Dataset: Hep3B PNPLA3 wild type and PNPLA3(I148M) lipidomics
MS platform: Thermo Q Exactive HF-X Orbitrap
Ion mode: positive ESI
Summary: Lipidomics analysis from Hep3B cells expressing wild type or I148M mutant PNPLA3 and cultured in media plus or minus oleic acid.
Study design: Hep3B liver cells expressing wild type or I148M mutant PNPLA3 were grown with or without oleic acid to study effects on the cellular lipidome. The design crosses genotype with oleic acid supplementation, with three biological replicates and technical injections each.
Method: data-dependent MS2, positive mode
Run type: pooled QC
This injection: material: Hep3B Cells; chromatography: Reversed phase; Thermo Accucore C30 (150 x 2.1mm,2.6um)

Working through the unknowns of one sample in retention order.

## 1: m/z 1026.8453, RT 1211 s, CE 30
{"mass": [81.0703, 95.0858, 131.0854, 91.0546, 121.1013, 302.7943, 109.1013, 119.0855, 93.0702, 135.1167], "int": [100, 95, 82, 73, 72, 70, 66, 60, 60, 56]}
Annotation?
Best ion formula, uncertain: C67H112NO6+.
Fragment ions: 135.1167 C10H15+; 131.0854 C10H11+; 121.1013 C9H13+; 119.0855 C9H11+; 109.1013 C8H13+; 95.0858 C7H11+; 93.0702 C7H9+; 91.0546 C7H7+; 81.0703 C6H9+

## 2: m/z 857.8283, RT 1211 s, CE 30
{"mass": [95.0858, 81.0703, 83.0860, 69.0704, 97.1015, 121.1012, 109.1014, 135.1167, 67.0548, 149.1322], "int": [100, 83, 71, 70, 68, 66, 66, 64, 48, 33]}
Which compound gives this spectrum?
No annotation.

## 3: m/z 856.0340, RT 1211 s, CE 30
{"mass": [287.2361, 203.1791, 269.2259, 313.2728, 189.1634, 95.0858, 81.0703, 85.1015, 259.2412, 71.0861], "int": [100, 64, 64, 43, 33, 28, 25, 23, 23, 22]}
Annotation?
Unknown.

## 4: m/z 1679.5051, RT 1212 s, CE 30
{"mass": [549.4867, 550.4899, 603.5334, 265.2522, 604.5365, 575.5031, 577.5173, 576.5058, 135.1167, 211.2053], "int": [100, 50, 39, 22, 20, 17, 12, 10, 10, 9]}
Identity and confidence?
Composition C106H200NO12+; not identified further. Another ion of the same compound would help confirm this. Much of the strong signal is not assigned to this ion.

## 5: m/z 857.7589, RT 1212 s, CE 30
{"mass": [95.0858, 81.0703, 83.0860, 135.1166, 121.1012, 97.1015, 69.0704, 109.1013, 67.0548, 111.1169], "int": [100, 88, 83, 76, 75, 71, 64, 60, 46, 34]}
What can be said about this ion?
Likely formula C55H100O6 ([M+H]+, ion C55H101O6+). The spectrum may be mixed.
Fragment ions: 135.1166 C10H15+; 121.1012 C9H13+; 111.1169 C8H15+; 109.1013 C8H13+; 97.1015 C7H13+; 95.0858 C7H11+; 83.0860 C6H11+; 81.0703 C6H9+; 69.0704 C5H9+; 67.0548 C5H7+

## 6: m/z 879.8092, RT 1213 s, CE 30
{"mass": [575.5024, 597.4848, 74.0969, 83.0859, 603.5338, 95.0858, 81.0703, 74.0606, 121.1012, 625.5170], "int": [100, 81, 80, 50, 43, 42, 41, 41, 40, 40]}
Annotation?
Best ion formula, uncertain: C54H107N2O6+. Another ion of the same compound would help confirm this. The spectrum may be mixed.
Fragment ions: 625.5170 C36H69N2O6+; 603.5338 C34H71N2O6+; 597.4848 C34H65N2O6+; 121.1012 C9H13+; 95.0858 C7H11+; 83.0859 C6H11+; 81.0703 C6H9+; 74.0969 C4H12N+; 74.0606 C3H8NO+

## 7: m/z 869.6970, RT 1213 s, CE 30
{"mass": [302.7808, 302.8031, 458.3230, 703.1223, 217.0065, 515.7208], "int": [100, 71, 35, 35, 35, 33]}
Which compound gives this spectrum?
Composition C53H98KO6+; not identified further. Another ion of the same compound would help confirm this. Much of the strong signal is not assigned to this ion. The spectrum may be mixed.

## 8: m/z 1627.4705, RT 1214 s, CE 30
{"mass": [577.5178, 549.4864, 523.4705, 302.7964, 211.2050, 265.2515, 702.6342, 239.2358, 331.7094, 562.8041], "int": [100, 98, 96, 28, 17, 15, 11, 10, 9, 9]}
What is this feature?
Composition C102H196NO12+; not identified further. Another ion of the same compound would help confirm this. Much of the strong signal is not assigned to this ion.

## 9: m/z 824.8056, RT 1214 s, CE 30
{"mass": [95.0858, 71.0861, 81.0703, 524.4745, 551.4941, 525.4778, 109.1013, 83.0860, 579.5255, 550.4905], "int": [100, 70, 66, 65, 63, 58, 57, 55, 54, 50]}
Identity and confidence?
No annotation.

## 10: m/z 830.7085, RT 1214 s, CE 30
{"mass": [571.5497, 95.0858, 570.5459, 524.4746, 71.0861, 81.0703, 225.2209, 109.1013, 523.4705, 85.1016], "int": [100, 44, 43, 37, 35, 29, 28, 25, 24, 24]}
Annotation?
Unassigned. The spectrum may be mixed.

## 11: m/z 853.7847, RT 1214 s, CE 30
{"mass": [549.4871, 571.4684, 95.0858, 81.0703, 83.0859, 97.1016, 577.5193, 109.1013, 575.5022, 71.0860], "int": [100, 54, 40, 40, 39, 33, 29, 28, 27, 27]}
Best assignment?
No annotation. The spectrum may be mixed.

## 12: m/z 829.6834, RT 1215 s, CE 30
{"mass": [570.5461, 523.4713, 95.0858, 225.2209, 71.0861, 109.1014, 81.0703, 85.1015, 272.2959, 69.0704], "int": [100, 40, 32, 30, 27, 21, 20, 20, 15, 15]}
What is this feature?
No annotation. The spectrum may be mixed.

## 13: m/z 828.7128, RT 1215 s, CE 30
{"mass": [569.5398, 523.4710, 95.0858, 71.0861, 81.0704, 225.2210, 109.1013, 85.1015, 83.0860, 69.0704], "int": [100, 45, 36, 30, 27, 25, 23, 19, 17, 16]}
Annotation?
Composition C51H96NaO6+; not identified further. Class: Glycerolipids. The selected precursor is its M+1 isotope peak. The spectrum may be mixed.

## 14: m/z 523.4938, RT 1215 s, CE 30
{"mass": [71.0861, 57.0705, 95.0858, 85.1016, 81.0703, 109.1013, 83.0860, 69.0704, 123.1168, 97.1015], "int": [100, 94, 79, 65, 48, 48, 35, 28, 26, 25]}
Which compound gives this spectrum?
No annotation. The spectrum may be mixed.

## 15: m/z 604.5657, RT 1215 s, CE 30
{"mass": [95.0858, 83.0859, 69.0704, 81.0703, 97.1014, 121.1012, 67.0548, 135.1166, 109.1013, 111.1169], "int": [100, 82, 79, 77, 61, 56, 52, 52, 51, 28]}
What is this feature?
Formula candidates: C39H74NO3+, score 0.85. Under C39H74NO3+: main product ions: 135.1166 C10H15+, 121.1012 C9H13+, 111.1169 C8H15+, 109.1013 C8H13+, 97.1014 C7H13+, 95.0858 C7H11+, 83.0859 C6H11+, 81.0703 C6H9+, 69.0704 C5H9+, 67.0548 C5H7+. The spectrum may be mixed.
